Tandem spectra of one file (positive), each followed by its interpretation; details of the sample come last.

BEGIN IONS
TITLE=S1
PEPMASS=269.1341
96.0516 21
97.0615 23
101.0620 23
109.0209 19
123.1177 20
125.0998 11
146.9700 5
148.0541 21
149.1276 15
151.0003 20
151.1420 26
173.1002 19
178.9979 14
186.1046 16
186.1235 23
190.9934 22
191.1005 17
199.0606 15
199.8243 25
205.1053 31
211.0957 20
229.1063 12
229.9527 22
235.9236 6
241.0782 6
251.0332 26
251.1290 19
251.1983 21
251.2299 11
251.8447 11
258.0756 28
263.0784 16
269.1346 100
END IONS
Small ions: 149.1276 C6H17N2O2+, 123.1177 C9H15+. Retention 193 s.

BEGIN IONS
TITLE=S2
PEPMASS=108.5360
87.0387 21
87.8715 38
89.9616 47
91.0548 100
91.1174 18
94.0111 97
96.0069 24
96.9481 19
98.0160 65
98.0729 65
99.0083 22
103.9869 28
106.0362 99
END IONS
Not annotated. Retention 198 s.

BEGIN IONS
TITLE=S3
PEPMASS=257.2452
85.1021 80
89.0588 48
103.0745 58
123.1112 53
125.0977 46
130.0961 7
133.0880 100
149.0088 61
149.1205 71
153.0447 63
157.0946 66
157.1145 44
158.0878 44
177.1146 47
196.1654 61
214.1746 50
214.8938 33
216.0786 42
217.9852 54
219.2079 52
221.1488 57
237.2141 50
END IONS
Small ions: 89.0588 C4H9O2+. Possible markers: 89.0588 (polyethylene glycol unit). Retention 225 s.

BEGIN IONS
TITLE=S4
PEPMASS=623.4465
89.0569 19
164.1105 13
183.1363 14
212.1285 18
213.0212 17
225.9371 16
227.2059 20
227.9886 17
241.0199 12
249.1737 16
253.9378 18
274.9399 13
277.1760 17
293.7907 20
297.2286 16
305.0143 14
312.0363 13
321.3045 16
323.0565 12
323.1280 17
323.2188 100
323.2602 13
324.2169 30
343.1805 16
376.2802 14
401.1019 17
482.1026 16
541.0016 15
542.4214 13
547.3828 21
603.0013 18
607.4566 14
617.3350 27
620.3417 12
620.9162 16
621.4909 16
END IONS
Tentative composition C34H64NaO8+. This ion alone may not settle the call. Some main peaks are unassigned, so the spectrum may be mixed. Retention 378 s.

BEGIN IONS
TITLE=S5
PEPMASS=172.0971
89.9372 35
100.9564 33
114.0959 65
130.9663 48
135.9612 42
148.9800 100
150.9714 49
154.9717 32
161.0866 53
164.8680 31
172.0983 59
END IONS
Tentative composition C8H14NO3+. This ion alone may not settle the call. Some main peaks are unassigned, so the spectrum may be mixed. Retention 382 s.

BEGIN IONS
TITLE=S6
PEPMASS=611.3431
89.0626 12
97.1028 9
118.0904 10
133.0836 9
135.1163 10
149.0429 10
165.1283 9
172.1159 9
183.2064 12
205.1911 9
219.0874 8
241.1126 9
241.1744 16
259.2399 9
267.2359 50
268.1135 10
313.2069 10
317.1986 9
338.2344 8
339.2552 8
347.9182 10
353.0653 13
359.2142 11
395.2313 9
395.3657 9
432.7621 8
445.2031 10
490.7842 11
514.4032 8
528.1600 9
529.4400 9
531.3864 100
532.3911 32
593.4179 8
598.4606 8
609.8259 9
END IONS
Neutral losses: SO3 to 531.3864. Small ions: 165.1283 C11H17O+. Retention 425 s.

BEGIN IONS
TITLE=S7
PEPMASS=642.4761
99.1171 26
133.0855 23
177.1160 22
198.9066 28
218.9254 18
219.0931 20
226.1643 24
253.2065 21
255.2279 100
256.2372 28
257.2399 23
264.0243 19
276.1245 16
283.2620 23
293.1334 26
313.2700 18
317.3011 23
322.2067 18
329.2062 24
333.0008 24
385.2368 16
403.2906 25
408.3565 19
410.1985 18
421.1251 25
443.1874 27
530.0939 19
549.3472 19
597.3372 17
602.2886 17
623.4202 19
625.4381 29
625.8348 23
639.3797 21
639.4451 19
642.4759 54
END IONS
Ion formula C32H68NO11+; adduct and structure open. This scan alone may not settle the call. Some main peaks are unassigned, so the spectrum may be mixed. Retention 433 s.

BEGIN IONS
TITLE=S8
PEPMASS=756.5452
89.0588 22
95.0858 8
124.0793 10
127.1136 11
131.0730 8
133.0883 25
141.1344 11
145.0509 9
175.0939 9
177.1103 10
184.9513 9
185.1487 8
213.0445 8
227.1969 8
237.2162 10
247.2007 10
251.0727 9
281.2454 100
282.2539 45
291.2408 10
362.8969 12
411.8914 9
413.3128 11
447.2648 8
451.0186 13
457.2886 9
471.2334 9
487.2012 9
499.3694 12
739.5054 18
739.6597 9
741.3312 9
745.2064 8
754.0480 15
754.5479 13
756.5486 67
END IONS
Small ions: 95.0858 C7H11+, 89.0588 C4H9O2+. Possible markers: 89.0588 (polyethylene glycol unit). Retention 440 s.

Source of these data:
Source: Homo sapiens
Acquired on: maXis
Time: week 0
Treatment: personal products before study
Clinical group: healthy
Material: skin swab, Face
Method: C18 positive ESI, maXis Q-TOF
Project: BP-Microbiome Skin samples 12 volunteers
